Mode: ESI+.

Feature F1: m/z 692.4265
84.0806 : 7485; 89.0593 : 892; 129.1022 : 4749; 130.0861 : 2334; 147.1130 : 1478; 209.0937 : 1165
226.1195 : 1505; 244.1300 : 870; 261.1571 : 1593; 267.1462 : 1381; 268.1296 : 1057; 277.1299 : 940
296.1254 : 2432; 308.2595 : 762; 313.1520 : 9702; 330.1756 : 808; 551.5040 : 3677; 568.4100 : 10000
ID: Small ions: 147.1130 C6H15N2O2+, 130.0861 C6H12NO2+, 129.1022 C6H13N2O+, 89.0593 C4H9O2+, 84.0806 C5H10N+. No confident formula. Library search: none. Elutes at 8.8 min.

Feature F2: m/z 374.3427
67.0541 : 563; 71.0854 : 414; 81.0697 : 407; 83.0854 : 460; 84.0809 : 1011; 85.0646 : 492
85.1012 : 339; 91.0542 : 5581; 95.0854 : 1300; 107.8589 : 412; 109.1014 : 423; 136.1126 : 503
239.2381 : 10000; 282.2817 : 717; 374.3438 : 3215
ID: Ion C25H44NO+, likely [M]+ of C25H44NO; structure open. Elutes at 9.5 min.

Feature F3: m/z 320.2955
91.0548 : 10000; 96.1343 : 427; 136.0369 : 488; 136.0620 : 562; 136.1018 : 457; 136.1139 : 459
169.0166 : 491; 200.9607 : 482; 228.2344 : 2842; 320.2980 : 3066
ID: Tentative composition C21H38NO+. Estimated probability 0.74. Elutes at 7.1 min.
Peaks:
- m/z 320.2980 C21H38NO+ precursor
- m/z 91.0548 C7H7+

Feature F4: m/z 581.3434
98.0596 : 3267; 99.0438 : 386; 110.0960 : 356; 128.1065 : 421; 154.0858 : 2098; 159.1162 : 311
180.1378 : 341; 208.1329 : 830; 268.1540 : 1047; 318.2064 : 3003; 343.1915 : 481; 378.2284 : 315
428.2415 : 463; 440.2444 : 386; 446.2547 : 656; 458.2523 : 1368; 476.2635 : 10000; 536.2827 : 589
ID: Formula candidates: C30H49N2O9+, score 0.39. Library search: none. Elutes at 7.2 min.

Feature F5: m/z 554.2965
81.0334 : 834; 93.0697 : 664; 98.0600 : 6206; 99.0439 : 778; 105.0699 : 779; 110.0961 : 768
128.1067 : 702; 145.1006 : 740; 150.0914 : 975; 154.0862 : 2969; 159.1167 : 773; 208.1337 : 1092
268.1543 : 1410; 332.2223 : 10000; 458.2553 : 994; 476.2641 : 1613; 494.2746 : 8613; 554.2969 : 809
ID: Ion C28H44NO10+, likely [M+H]+ of C28H43NO10; structure open. Estimated probability 0.75. Elutes at 6.3 min.
Peaks:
- m/z 554.2969 C28H44NO10+ precursor
- m/z 494.2746 C26H40NO8+ loss of C2H4O2
- m/z 476.2641 C26H38NO7+ loss of C2H6O3
- m/z 458.2553 C26H36NO6+ loss of C2H8O4
- m/z 332.2223 C20H30NO3+
- m/z 268.1543 C14H22NO4+
- m/z 208.1337 C12H18NO2+
- m/z 159.1167 C12H15+
- m/z 154.0862 C8H12NO2+
- m/z 150.0914 C9H12NO+
- m/z 145.1006 C11H13+
- m/z 128.1067 C7H14NO+
- m/z 110.0961 C7H12N+
- m/z 105.0699 C8H9+
- m/z 99.0439 C5H7O2+
- m/z 98.0600 C5H8NO+
- m/z 93.0697 C7H9+
- m/z 81.0334 C5H5O+

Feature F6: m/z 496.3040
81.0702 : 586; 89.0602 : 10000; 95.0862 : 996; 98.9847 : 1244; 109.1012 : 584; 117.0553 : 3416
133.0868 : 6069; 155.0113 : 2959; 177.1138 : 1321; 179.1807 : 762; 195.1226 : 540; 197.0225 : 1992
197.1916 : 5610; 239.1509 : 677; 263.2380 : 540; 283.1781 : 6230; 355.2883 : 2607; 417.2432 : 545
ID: Tentative composition C23H47NO8P+. Estimated probability 0.58. Elutes at 9.7 min.
Peaks:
- m/z 283.1781 C15H25NO4+•
- m/z 195.1226 C8H19O5+
- m/z 177.1138 C11H15NO+•
- m/z 155.0113 C3H8O5P+
- m/z 117.0553 C5H9O3+
- m/z 109.1012 C8H13+
- m/z 98.9847 H4O4P+
- m/z 95.0862 C7H11+
- m/z 89.0602 C4H9O2+
- m/z 81.0702 C6H9+

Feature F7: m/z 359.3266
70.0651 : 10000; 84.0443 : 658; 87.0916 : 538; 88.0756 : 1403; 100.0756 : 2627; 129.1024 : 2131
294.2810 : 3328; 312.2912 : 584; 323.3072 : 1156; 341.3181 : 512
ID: Tentative composition C20H43N2O3+. Estimated probability 0.68. Elutes at 9.0 min.
Peaks:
- m/z 129.1024 C6H13N2O+
- m/z 100.0756 C5H10NO+
- m/z 88.0756 C4H10NO+
- m/z 87.0916 C4H11N2+
- m/z 84.0443 C4H6NO+
- m/z 70.0651 C4H8N+

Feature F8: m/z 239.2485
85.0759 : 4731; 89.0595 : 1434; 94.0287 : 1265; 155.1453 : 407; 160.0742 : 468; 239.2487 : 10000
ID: Tentative composition C15H31N2+. Estimated probability 0.80. Elutes at 8.7 min.
Peaks:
- m/z 239.2487 C15H31N2+ precursor
- m/z 85.0759 C4H9N2+

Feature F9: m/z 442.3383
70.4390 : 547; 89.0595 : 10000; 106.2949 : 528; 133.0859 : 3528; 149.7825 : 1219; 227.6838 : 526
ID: Ion C21H48NO8+, likely [M+NH4]+ of C21H44O8; structure open. This scan alone may not settle the call. Estimated probability 0.93. Elutes at 8.8 min.
Peaks:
- m/z 89.0595 C4H9O2+
Chance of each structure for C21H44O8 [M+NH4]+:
- CCCCCCCOCCOCCOCCOCCOCCOCCOCCO: 0.44
- CCC(C)CCCOCCOCCOCCOCCOCCOCCOCCO: 0.05
- something else: 0.51

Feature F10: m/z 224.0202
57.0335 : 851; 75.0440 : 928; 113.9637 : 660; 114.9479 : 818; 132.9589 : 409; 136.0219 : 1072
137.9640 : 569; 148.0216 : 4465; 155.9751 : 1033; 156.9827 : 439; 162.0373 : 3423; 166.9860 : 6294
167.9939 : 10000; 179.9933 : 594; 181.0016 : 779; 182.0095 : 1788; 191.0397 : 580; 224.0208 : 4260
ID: Likely 1-(1,3-benzothiazol-2-ylsulfanyl)propan-2-one, CC(=O)CSc1nc2ccccc2s1 (C10H9NOS2, [M+H]+). Class: Benzothiazoles. Estimated probability 0.74. Elutes at 8.2 min.
Peaks:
- m/z 224.0208 C10H10NOS2+ precursor
- m/z 182.0095 C8H8NS2+ loss of C2H2O
- m/z 179.9933 C8H6NS2+ loss of C2H4O
- m/z 167.9939 C7H6NS2+ from *Sc1nc2ccccc2s1
- m/z 166.9860 C7H5NS2+•
- m/z 162.0373 C9H8NS+ loss of CH2OS
- m/z 148.0216 C8H6NS+ loss of C2H4OS
- m/z 136.0219 C7H6NS+ from *c1nc2ccccc2s1
- m/z 57.0335 C3H5O+
Chance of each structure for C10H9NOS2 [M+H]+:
- 1-(1,3-benzothiazol-2-ylsulfanyl)propan-2-one, CC(=O)CSc1nc2ccccc2s1: 0.74
- something else: 0.26

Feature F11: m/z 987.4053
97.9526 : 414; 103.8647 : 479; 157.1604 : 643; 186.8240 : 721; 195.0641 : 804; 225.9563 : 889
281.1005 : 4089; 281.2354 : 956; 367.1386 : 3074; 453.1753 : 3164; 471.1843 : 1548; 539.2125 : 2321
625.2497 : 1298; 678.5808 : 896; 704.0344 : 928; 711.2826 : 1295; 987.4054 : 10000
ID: Ion C44H68NaO23+, likely [M+Na]+ of C44H68O23; structure open. This scan alone may not settle the call. Estimated probability 0.90. Elutes at 9.5 min.
Peaks:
- m/z 987.4054 C44H68NaO23+ precursor
- m/z 625.2497 C30H41O14+
- m/z 453.1753 C22H29O10+
- m/z 367.1386 C18H23O8+
- m/z 281.1005 C12H18NaO6+
- m/z 195.0641 C10H11O4+
Chance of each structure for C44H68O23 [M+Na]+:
- CC(O)CC(=O)OC(C)CC(=O)OC(C)CC(=O)OC(C)CC(=O)OC(C)CC(=O)OC(C)CC(=O)OC(C)CC(=O)OC(C)CC(=O)OC(C)CC(=O)OC(C)CC(=O)OC(C)CC(=O)O (in silico): 0.18
- something else: 0.82

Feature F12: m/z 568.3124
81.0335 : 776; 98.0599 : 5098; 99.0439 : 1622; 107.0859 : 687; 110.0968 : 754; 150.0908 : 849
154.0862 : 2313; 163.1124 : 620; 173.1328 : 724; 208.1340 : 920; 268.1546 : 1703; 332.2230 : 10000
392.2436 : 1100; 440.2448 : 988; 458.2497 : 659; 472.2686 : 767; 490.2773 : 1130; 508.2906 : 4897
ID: Ion C29H46NO10+, likely [M+H]+ of C29H45NO10; structure open. Estimated probability 0.81. Elutes at 7.2 min.
Peaks:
- m/z 508.2906 C27H42NO8+ loss of C2H4O2
- m/z 490.2773 C24H42O10+•
- m/z 472.2686 C27H38NO6+ loss of C2H8O4
- m/z 392.2436 C22H34NO5+
- m/z 332.2230 C20H30NO3+
- m/z 268.1546 C14H22NO4+
- m/z 208.1340 C12H18NO2+
- m/z 173.1328 C13H17+
- m/z 163.1124 C11H15O+
- m/z 154.0862 C8H12NO2+
- m/z 150.0908 C9H12NO+
- m/z 110.0968 C7H12N+
- m/z 107.0859 C8H11+
- m/z 99.0439 C5H7O2+
- m/z 98.0599 C5H8NO+
- m/z 81.0335 C5H5O+
Chance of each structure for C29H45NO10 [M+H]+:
- COC(=O)CC1CC(O)(CO)C(O)C(C=CC(C)=CCC2OC(C)C(NC(=O)C=CC(C)OC(C)=O)CC2C)O1 (in silico): 0.10
- something else: 0.90

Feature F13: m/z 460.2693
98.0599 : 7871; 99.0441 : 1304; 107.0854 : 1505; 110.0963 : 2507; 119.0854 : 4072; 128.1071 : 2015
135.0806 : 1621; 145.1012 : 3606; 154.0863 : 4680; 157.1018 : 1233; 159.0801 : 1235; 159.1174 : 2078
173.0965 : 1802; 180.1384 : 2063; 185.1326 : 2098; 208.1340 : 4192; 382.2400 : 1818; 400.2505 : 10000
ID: Composition C26H38NO6+; not identified further. Estimated probability 1.00. Elutes at 9.1 min.
Peaks:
- m/z 208.1340 C12H18NO2+
- m/z 185.1326 C14H17+
- m/z 180.1384 C11H18NO+
- m/z 173.0965 C12H13O+
- m/z 159.1174 C12H15+
- m/z 159.0801 C11H11O+
- m/z 157.1018 C12H13+
- m/z 154.0863 C8H12NO2+
- m/z 145.1012 C11H13+
- m/z 135.0806 C9H11O+
- m/z 128.1071 C7H14NO+
- m/z 119.0854 C9H11+
- m/z 110.0963 C7H12N+
- m/z 107.0854 C8H11+
- m/z 99.0441 C5H7O2+
- m/z 98.0599 C5H8NO+
Chance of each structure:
- CC(=O)OC(C)C=CC(=O)NC1CC(C)C(CC=C(C)C=CC2OCCC3(CO3)C2O)OC1C as [M+H-H2O]+: 0.18
- Spliceostatin E, CC(=O)OC(C)C=CC(=O)NC1CC(C)C(CC=C(C)C=CC2CC(C)=CC(=O)O2)OC1C as [M+H]+: 0.13
- something else: 0.69

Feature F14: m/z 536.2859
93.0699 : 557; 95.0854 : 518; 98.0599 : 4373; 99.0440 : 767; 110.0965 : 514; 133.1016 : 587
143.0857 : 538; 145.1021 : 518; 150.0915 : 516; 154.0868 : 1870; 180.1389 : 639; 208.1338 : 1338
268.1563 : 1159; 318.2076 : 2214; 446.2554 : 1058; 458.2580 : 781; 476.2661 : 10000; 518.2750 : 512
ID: Composition C28H42NO9+; not identified further. Elutes at 7.4 min.

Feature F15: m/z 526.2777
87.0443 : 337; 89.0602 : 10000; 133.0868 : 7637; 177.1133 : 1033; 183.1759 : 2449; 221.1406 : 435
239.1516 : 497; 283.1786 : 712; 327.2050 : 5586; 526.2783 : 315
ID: Tentative composition C28H41NNaO7+. This scan alone may not settle the call. Estimated probability 0.81. Elutes at 9.3 min.
Peaks:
- m/z 526.2783 C28H41NNaO7+ precursor
- m/z 327.2050 C17H29NO5+•
Chance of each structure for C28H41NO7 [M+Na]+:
- CC(=O)OC(C)C=CC(=O)NC1CC(C)C(CC=C(C)C=CC2CC3(CO3)CC(CC=O)O2)OC1C: 0.14
- Spliceostatin B, C=C1CC(C=CC(C)=CCC2OC(C)C(NC(=O)C=CC(C)OC(C)=O)CC2C)OC(CC(=O)O)C1: 0.14
- CC(=O)OC(C)C=CC(=O)NC1CC(C)C(CC=C(C)C=CC2OC3(CC3)CC3(CO3)C2O)OC1C: 0.13
- something else: 0.59

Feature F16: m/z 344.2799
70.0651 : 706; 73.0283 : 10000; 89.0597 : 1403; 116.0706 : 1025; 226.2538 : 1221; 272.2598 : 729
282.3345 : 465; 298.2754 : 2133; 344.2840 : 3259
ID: Tentative composition C19H38NO4+. Estimated probability 0.74. Elutes at 9.2 min.
Peaks:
- m/z 116.0706 C5H10NO2+
- m/z 73.0283 C3H5O2+
- m/z 70.0651 C4H8N+

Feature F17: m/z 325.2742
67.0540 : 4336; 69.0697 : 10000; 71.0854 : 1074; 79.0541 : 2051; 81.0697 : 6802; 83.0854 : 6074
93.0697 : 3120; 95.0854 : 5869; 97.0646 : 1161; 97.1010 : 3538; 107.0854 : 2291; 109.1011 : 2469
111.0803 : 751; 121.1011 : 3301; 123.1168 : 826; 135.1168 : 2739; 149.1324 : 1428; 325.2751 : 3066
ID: Ion C20H37O3+, likely [M+H-H2O]+ of C20H38O4; structure open. Estimated probability 0.90. Elutes at 8.8 min.
Peaks:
- m/z 325.2751 C20H37O3+ precursor
- m/z 149.1324 C11H17+
- m/z 135.1168 C10H15+
- m/z 123.1168 C9H15+
- m/z 121.1011 C9H13+
- m/z 111.0803 C7H11O+
- m/z 109.1011 C8H13+
- m/z 107.0854 C8H11+
- m/z 97.1010 C7H13+
- m/z 97.0646 C6H9O+
- m/z 95.0854 C7H11+
- m/z 93.0697 C7H9+
- m/z 83.0854 C6H11+
- m/z 81.0697 C6H9+
- m/z 79.0541 C6H7+
- m/z 71.0854 C5H11+
- m/z 69.0697 C5H9+
- m/z 67.0540 C5H7+

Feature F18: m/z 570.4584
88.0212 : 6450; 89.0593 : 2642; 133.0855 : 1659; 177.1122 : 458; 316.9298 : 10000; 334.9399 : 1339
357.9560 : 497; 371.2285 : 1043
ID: Composition C29H64NO9+; not identified further. This scan alone may not settle the call. Some main peaks are unassigned, so the spectrum may be mixed. Elutes at 8.6 min.

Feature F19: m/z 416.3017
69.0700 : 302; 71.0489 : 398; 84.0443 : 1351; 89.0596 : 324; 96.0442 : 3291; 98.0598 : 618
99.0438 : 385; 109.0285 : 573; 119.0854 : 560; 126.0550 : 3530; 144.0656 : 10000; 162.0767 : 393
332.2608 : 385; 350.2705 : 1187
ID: Tentative composition C22H42NO6+. Estimated probability 0.66. Elutes at 9.6 min.
Peaks:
- m/z 144.0656 C6H10NO3+
- m/z 126.0550 C6H8NO2+
- m/z 119.0854 C9H11+
- m/z 109.0285 C6H5O2+
- m/z 98.0598 C5H8NO+
- m/z 96.0442 C5H6NO+
- m/z 84.0443 C4H6NO+

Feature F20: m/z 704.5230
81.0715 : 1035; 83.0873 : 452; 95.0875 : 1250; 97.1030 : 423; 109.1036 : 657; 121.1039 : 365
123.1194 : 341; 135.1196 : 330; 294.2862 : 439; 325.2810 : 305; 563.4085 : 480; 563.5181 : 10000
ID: Ion C38H75NO8P+, likely [M+H]+ of C38H74NO8P; structure open. Class: Glycerophospholipids. Estimated probability 0.85. Elutes at 8.2 min.
Peaks:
- m/z 563.4085 C30H60O7P+
Chance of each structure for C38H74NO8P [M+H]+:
- CCCCCCCCCCCCCCCC(=O)OCC(COP(=O)(O)OCCN)OC(=O)CCCCCCCC1CC1CCCCCC: 0.11
- CCCCCCCCCCCCCCCC(=O)OC(COC(=O)CCCCCCCC1CC1CCCCCC)COP(=O)(O)OCCN: 0.05
- something else: 0.84

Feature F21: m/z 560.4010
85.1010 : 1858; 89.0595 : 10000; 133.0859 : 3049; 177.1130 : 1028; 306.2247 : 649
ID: Tentative composition C26H58NO11+. Estimated probability 0.81. Elutes at 8.2 min.
Peaks:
- m/z 177.1130 C8H17O4+
- m/z 89.0595 C4H9O2+
- m/z 85.1010 C6H13+
Chance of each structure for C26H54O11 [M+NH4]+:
- CCCCCCOCCOCCOCCOCCOCCOCCOCCOCCOCCOCCO: 0.13
- CCCOCCOCCOCCOCCOCCOCCOCCOCCOCCOCCOCCC: 0.05
- something else: 0.82

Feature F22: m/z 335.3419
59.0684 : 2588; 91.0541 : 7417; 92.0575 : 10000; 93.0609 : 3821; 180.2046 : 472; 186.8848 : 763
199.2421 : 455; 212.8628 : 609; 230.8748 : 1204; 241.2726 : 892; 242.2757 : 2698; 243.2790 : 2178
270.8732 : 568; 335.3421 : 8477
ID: Tentative composition C22H43N2+. This ion alone may not settle the call. Some main peaks are unassigned, so the spectrum may be mixed. Elutes at 9.7 min.

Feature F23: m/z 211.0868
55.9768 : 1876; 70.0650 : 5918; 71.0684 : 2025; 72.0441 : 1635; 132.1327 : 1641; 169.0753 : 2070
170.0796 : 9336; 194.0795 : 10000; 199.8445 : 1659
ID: Composition C13H11N2O+; not identified further. Some main peaks are unassigned, so the spectrum may be mixed. Elutes at 7.7 min.

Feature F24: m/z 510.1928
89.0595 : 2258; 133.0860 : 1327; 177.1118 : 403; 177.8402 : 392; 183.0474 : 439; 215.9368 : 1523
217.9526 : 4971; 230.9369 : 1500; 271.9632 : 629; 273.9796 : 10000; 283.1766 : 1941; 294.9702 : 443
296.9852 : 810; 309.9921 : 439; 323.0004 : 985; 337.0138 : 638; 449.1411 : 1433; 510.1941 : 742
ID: Small ions: 89.0595 C4H9O2+. No confident formula. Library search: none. Elutes at 9.7 min.

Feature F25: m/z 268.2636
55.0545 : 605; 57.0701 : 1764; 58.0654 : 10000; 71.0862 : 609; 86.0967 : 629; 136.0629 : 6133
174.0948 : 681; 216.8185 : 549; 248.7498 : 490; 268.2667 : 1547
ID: Ion C17H34NO+, likely [M+H]+ of C17H33NO; structure open. Estimated probability 0.77. Elutes at 8.9 min.
Peaks:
- m/z 86.0967 C5H12N+
- m/z 71.0862 C5H11+
- m/z 58.0654 C3H8N+
- m/z 57.0701 C4H9+
- m/z 55.0545 C4H7+
Chance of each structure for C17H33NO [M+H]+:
- CCCCCCCCCCCCCC(=O)NC1CC1 (in silico): 0.08
- C=CN(C)C(=O)CCCCCCCCCCCCC (in silico): 0.03
- something else: 0.89

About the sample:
Organism or sample type: Burkholderia
Instrument: Orbitrap ID-X
Study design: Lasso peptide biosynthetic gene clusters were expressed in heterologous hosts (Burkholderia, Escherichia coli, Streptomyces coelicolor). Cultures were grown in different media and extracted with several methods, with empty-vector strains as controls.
Extract: methanol pellet extraction
Method: Orbitrap ID-X LC-MS/MS
Data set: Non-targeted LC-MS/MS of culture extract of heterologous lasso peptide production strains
